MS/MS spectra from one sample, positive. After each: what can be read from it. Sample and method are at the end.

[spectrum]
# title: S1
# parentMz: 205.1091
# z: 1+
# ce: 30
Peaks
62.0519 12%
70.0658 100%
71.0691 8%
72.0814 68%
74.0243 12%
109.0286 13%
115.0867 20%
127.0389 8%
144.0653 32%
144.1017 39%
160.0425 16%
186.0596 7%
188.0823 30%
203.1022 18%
Fragments with one fitting formula: 144.1017 C7H14NO2+, 115.0867 C5H11N2O+, 72.0814 C4H10N+, 70.0658 C4H8N+. No formula scored well. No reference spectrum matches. The spectrum may be mixed. It comes off at 7.1 min.

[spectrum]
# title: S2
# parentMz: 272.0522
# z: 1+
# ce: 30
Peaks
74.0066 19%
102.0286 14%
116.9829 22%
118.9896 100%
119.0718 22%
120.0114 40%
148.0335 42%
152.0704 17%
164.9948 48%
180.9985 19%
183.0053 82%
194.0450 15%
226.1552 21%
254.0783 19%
Fragments with one fitting formula: 152.0704 C8H10NO2+. Tentative formulas, best first: C7H15NO8P+ (45% of fragment height). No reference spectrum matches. It comes off at 7.2 min.

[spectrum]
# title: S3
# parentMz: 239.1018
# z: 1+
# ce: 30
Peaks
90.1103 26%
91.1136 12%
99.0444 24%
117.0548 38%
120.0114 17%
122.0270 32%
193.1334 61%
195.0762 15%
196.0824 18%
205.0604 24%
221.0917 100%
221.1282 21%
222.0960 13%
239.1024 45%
Precursor loses H2O to 221.0917. Fragments with one fitting formula: 117.0548 C5H9O3+, 99.0444 C5H7O2+. No formula scored well. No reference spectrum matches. It comes off at 7.2 min.

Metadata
Sample origin: Mus musculus gut microbiota
Acquired on: Thermo Q Exactive Orbitrap
Sample metadata: treatment: 13C-inulin; time: 24 h; dose: 4 g/L; method: HILIC positive mode; material: culture medium of fecal microbiota; chromatography: HILIC; SeQuant ZIC-HILIC (150 x 2.1mm, 5um)
Title: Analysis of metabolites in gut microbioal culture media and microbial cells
